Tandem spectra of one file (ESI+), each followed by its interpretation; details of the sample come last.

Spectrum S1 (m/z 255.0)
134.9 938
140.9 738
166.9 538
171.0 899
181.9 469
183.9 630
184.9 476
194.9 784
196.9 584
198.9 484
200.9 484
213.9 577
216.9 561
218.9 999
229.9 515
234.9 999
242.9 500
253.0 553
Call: Reads as inorganic or metal-containing ion. Elutes at 824 s.

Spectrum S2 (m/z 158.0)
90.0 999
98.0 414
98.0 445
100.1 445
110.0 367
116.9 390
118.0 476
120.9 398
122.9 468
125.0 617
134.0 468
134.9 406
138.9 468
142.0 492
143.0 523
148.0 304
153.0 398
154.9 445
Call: Reads as inorganic or metal-containing ion. Elutes at 820 s.

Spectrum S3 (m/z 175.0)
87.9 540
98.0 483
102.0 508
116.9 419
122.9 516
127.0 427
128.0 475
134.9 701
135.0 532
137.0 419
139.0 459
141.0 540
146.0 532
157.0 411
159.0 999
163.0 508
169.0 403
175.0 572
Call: Reads as inorganic or metal-containing ion. Elutes at 815 s.

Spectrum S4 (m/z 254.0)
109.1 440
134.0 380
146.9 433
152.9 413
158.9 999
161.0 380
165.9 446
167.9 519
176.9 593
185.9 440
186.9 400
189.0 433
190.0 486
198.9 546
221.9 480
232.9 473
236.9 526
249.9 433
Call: Reads as inorganic or metal-containing ion. Elutes at 817 s.

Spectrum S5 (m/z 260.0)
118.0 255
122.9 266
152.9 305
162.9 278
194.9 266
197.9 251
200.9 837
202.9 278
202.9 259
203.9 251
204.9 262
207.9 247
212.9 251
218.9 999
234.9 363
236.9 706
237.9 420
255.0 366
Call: Reads as inorganic or metal-containing ion. Elutes at 808 s.

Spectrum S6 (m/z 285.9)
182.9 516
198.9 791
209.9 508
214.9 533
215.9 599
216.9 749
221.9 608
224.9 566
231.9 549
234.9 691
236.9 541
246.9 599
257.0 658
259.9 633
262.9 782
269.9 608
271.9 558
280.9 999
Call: Reads as inorganic or metal-containing ion. Elutes at 813 s.

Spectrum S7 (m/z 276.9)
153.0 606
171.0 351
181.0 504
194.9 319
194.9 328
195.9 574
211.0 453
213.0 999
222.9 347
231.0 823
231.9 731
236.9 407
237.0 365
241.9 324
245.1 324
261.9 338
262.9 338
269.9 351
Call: Reads as inorganic or metal-containing ion. Elutes at 809 s.

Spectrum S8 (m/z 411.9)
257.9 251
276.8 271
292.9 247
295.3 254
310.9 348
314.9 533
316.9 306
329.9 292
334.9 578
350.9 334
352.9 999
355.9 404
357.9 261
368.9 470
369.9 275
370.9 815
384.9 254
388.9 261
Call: Reads as inorganic or metal-containing ion. Elutes at 825 s.

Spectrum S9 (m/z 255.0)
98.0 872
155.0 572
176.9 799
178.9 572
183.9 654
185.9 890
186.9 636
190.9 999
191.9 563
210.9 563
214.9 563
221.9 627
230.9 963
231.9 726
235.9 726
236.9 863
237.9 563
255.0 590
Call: Reads as inorganic or metal-containing ion. Elutes at 821 s.

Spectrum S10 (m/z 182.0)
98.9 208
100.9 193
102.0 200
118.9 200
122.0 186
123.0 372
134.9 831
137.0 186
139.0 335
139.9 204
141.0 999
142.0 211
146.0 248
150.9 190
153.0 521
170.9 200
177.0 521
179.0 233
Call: Reads as inorganic or metal-containing ion. Elutes at 810 s.

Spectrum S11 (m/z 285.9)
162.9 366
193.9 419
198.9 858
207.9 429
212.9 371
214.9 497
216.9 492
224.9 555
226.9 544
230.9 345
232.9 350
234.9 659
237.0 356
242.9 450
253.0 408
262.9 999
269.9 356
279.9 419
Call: Reads as inorganic or metal-containing ion. Elutes at 808 s.

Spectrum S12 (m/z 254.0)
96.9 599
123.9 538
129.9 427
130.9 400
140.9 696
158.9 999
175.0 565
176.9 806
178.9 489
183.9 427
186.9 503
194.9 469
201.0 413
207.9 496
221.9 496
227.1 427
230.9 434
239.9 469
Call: Reads as inorganic or metal-containing ion. Elutes at 807 s.

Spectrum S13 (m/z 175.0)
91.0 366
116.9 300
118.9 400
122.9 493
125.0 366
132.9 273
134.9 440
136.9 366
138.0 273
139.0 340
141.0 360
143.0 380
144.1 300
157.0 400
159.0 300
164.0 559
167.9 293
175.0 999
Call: Reads as inorganic or metal-containing ion. Elutes at 816 s.

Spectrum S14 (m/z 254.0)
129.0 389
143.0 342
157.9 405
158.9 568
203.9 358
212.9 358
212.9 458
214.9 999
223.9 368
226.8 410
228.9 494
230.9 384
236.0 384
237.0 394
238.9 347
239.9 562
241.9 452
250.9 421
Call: Reads as inorganic or metal-containing ion. Elutes at 808 s.

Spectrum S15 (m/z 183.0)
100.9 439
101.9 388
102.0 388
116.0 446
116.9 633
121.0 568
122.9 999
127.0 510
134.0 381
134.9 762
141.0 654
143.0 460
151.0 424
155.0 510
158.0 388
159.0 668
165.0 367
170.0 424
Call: Reads as inorganic or metal-containing ion. Elutes at 812 s.
